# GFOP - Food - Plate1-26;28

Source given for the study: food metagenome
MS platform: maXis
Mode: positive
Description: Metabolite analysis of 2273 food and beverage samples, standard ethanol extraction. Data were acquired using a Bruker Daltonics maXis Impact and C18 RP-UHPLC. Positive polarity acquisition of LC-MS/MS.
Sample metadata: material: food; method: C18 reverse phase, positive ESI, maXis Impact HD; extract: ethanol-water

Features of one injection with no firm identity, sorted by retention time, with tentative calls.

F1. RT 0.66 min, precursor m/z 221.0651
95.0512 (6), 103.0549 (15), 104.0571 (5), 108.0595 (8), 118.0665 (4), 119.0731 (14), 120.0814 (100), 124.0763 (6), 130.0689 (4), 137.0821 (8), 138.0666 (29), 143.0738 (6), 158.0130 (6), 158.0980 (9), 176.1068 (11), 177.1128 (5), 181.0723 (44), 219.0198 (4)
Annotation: Low-mass fragments fit 138.0666 C6H8N3O+, 103.0549 C8H7+. No confident formula. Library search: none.

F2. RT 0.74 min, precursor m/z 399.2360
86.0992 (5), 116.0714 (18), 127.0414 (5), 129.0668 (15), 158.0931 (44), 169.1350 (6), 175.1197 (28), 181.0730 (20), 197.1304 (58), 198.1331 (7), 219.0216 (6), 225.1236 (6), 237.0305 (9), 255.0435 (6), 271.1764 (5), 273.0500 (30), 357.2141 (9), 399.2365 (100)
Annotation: Likely Pyroglutamylisoleucylarginine, CCC(C)C(NC(=O)C1CCC(=O)N1)C(=O)NC(CCCN=C(N)N)C(=O)O or a close isomer (C17H30N6O5, [M+H]+).
Peaks:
  116.0714 = C5H10NO2+
  129.0668 = C5H9N2O2+
  158.0931 = C6H12N3O2+
  169.1350 = C9H17N2O+
  175.1197 = C6H15N4O2+
  181.0730 = C7H9N4O2+
  197.1304 = C10H17N2O2+
  225.1236 = C11H17N2O3+
  271.1764 = C12H23N4O3+
  357.2141 = C16H29N4O5+
  399.2365 = C17H31N6O5+ (precursor)
Chance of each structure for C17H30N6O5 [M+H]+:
  CC(C)CC(NC(=O)C1CCC(=O)N1)C(=O)NC(CCCN=C(N)N)C(=O)O, p=0.15
  Pyroglutamylisoleucylarginine, CCC(C)C(NC(=O)C1CCC(=O)N1)C(=O)NC(CCCN=C(N)N)C(=O)O, p=0.07
  not listed, p=0.78

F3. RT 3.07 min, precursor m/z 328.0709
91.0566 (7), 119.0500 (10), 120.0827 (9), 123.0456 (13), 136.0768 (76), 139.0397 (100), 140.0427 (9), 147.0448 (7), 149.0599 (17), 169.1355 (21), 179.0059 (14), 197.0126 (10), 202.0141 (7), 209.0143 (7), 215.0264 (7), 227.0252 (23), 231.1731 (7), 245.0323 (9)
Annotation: Low-mass fragments fit 136.0768 C8H10NO+, 123.0456 C7H7O2+. No confident formula. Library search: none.

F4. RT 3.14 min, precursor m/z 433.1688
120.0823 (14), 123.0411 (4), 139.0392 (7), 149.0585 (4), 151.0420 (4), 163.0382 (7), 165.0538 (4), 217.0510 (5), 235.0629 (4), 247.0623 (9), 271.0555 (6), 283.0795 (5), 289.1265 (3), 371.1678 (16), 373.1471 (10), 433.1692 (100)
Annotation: Neutral losses: C2H4O2 to 373.1471. Low-mass fragments fit 120.0823 C8H10N+. No confident formula. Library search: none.

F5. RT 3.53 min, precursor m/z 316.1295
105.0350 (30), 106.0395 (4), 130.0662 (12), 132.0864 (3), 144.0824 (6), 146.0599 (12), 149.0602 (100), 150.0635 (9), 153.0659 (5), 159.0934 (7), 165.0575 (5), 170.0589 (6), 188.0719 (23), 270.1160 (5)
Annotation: Ranked ion formulas (unconfirmed): C16H18N3O4+ (score 0.85, explains 76%). If right, neutral C16H17N3O4, [M+H]+. If C16H18N3O4+: fragments: 188.0719 C11H10NO2+, 159.0934 C10H11N2+, 153.0659 C7H9N2O2+, 149.0602 C9H9O2+, 146.0599 C9H8NO+, 144.0824 C10H10N+, 130.0662 C9H8N+, 105.0350 C7H5O+. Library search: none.

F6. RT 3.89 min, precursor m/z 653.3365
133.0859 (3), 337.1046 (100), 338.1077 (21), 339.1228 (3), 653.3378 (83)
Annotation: Tentative composition C28H54NaO15+. This ion alone may not settle the call.

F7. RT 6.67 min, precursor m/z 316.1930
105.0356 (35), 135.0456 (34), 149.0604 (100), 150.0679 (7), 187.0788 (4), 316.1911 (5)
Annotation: Tentative composition C19H26NO3+.
Peaks:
  135.0456 = C8H7O2+
  149.0604 = C9H9O2+
  316.1911 = C19H26NO3+ (precursor)
Chance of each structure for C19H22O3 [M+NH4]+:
  2-(4-tert-butylphenoxy)ethyl benzoate, CC(C)(C)c1ccc(OCCOC(=O)c2ccccc2)cc1, p=0.41
  not listed, p=0.59

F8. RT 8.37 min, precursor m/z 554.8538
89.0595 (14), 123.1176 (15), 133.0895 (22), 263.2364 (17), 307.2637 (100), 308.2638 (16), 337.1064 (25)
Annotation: Low-mass fragments fit 123.1176 C9H15+, 89.0595 C4H9O2+. No confident formula. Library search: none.
